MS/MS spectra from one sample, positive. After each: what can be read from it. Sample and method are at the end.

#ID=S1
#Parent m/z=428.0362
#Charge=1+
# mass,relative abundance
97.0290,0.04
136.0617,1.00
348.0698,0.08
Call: [M+H]+ of C10H15N5O10P2; best candidate, uncertain: Adenosine 5'-diphosphate, Nc1ncnc2c1ncn2C1OC(COP(=O)(O)OP(=O)(O)O)C(O)C1O. Estimated probability 0.69. tR 13 s. Energy setting: 30.
Ranked candidates for C10H15N5O10P2 [M+H]+: Adenosine 5'-diphosphate, Nc1ncnc2c1ncn2C1OC(COP(=O)(O)OP(=O)(O)O)C(O)C1O 0.69; Adenosine 3',5'-diphosphate, Nc1ncnc2c1ncn2C1OC(COP(=O)(O)O)C(OP(=O)(O)O)C1O 0.05; none of these 0.26

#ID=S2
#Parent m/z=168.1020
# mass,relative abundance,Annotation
109.0652,1.00,C7H9O+ (loss of C2H5NO)
126.0917,0.54,C7H12NO+ (loss of C2H2O)
151.0754,0.38,C9H11O2+ (loss of NH3)
168.1013,0.82,C9H14NO2+ precursor
Call: C9H14NO2+; most likely C9H13NO2 as [M+H]+. No structure assigned. Estimated probability 0.74. tR 8 s. Energy setting: 30.
Ranked candidates: Azaspirodecanedione, O=C1CC2(CCCC2)CC(=O)N1 as [M+H]+ 0.30; p-Tolyl acetate, CC(=O)Oc1ccc(C)cc1 as [M+NH4]+ 0.12; o-Tolyl acetate, CC(=O)Oc1ccccc1C as [M+NH4]+ 0.04; none of these 0.54

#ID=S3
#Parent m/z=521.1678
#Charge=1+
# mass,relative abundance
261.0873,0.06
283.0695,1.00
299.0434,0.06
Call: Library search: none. No confident formula. tR 15 s. Energy setting: 30.

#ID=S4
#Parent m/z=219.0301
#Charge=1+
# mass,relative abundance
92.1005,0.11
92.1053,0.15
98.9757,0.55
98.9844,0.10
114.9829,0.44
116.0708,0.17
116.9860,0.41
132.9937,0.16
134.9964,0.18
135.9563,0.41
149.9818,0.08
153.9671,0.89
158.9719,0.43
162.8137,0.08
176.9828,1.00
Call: Likely inorganic or metal-containing ion. Estimated probability 0.80. tR 12 s. Energy setting: 30.

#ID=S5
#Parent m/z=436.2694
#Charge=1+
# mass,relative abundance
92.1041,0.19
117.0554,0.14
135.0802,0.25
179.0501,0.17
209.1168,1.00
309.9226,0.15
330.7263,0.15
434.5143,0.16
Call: Best ion formula, uncertain: C24H38NO6+. A better scan would help confirm this. tR 13 s. Energy setting: 30.

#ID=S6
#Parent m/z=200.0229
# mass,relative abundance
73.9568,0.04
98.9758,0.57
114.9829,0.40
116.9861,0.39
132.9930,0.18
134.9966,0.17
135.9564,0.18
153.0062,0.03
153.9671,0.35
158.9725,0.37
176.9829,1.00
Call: Likely inorganic or metal-containing ion. Estimated probability 0.80. The spectrum may be mixed. tR 7 s. Energy setting: 30.

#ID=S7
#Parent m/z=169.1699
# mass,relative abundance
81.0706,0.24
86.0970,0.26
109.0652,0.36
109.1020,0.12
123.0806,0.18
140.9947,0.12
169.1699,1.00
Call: Best ion formula, uncertain: C10H21N2+. A better scan would help confirm this. The spectrum may be mixed. tR 8 s. Energy setting: 30.

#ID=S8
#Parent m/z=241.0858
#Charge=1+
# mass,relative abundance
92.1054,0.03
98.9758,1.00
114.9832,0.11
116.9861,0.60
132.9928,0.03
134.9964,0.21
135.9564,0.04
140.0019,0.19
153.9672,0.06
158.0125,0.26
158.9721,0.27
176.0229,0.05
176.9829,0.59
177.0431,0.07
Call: Likely calcium adduct ion: CaC9H17N2O3+. Estimated probability 0.76. The spectrum may be mixed. tR 11 s. Energy setting: 30.

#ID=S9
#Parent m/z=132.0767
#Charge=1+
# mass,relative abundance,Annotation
87.0559,0.03,
90.0555,1.00,C3H8NO2+ (loss of CH2N2)
132.0767,0.74,C4H10N3O2+ precursor
Call: [M+H]+ of C4H9N3O2, probably Creatine, CN(CC(=O)O)C(=N)N. Estimated probability 0.85. tR 15 s. Energy setting: 30.
Ranked candidates for C4H9N3O2 [M+H]+: Creatine, CN(CC(=O)O)C(=N)N 0.85; none of these 0.15

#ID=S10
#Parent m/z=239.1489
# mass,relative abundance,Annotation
89.0603,1.00,C4H9O2+
98.9759,0.46,
100.0682,0.21,
133.0859,0.47,C6H13O3+
Call: [M+H]+ of C10H22O6; best candidate, uncertain: pentaethylene glycol, OCCOCCOCCOCCOCCO. Estimated probability 0.67. The spectrum may be mixed. tR 7 s. Energy setting: 30.
Ranked candidates for C10H22O6 [M+H]+: pentaethylene glycol, OCCOCCOCCOCCOCCO 0.67; none of these 0.33

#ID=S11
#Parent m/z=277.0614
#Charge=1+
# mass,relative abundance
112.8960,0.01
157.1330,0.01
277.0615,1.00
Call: The ion is C8H18KN2O4S+. This ion alone may not settle the call. tR 14 s. Energy setting: 30.

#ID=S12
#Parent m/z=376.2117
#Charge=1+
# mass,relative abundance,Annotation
75.9967,0.16,
135.0804,0.59,C9H11O+
161.0963,0.19,C11H13O+
161.8275,0.16,
173.0447,0.16,C7H9O5+
191.1069,1.00,C12H15O2+ from *C(C)(C)c1ccc(OCC2CO2)cc1
193.8154,0.17,
209.1174,0.67,C12H17O3+ from *C(C)(C)c1ccc(OCC(O)CO)cc1
277.7680,0.17,
345.8408,0.21,
Call: [M+NH4]+ of C21H26O5, probably Bisphenol A (2,3-dihydroxypropyl) glycidyl ether, CC(C)(c1ccc(OCC(O)CO)cc1)c1ccc(OCC2CO2)cc1. Estimated probability 0.85. tR 10 s. Energy setting: 30.
Ranked candidates for C21H26O5 [M+NH4]+: Bisphenol A (2,3-dihydroxypropyl) glycidyl ether, CC(C)(c1ccc(OCC(O)CO)cc1)c1ccc(OCC2CO2)cc1 0.85; none of these 0.15

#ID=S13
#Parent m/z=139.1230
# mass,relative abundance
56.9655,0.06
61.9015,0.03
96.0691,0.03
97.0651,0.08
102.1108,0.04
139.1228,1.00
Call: Best ion formula, uncertain: C8H15N2+. The spectrum may be mixed. tR 8 s. Energy setting: 30.

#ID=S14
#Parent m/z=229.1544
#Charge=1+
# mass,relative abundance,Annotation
58.0661,0.01,C3H8N+
60.0816,0.02,C3H10N+
70.0658,0.04,C4H8N+
112.8959,0.03,
114.0551,0.01,C5H8NO2+
124.0757,0.01,C7H10NO+
142.0862,0.10,C7H12NO2+ (loss of C4H9NO)
170.0809,0.01,C8H12NO3+ (loss of C3H9N)
229.1544,1.00,C11H21N2O3+ precursor
Call: [M]+ of C11H21N2O3; best candidate, uncertain: Tmap, CC(C(=O)N1CCCC1C(=O)[O-])[N+](C)(C)C. Estimated probability 0.70. tR 15 s. Energy setting: 30.
Ranked candidates for C11H20N2O3 [M]+: Tmap, CC(C(=O)N1CCCC1C(=O)[O-])[N+](C)(C)C 0.70; none of these 0.30

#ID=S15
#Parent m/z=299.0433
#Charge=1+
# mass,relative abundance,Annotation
59.0613,0.03,C2H7N2+
180.9039,0.01,
241.1031,0.01,
299.0436,1.00,C8H17KN2NaO4S+ precursor
Call: Best ion formula, uncertain: C8H17KN2NaO4S+. This ion alone may not settle the call. Estimated probability 0.78. tR 15 s. Energy setting: 30.

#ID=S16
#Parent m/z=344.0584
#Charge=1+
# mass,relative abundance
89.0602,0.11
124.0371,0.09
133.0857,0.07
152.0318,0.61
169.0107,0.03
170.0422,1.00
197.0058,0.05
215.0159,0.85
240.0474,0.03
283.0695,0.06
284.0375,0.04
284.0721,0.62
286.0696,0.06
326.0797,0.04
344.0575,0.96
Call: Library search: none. No confident formula. Mass differences fit C5H7NO3 to 215.0159. Fragments with one fitting formula: 89.0602 C4H9O2+. tR 14 s. Energy setting: 30.

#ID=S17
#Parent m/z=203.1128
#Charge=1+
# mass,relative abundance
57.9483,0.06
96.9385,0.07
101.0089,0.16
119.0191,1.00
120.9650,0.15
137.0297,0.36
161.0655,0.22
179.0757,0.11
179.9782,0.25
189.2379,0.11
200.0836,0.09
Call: Likely magnesium adduct ion: MgC8H19O4+. Estimated probability 0.80. tR 12 s. Energy setting: 30.

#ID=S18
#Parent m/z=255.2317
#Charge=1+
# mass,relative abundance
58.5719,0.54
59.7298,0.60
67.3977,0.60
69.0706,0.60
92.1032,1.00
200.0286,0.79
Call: Best ion formula, uncertain: C16H31O2+. Much of the strong signal is not assigned to this ion. tR 11 s. Energy setting: 30.

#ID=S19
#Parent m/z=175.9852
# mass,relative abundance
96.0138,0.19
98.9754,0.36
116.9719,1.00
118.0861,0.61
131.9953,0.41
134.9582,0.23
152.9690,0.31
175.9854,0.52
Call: Likely inorganic or metal-containing ion. Estimated probability 0.80. The spectrum may be mixed. tR 9 s. Energy setting: 30.

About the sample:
Species: Homo sapiens
MS platform: Thermo Q Exactive Orbitrap
Sample metadata: method: lipidomics, positive mode; material: cultured CD34+-derived reticulocytes; extract: MeOH:MeCN:H2O (5:3:2)
Study: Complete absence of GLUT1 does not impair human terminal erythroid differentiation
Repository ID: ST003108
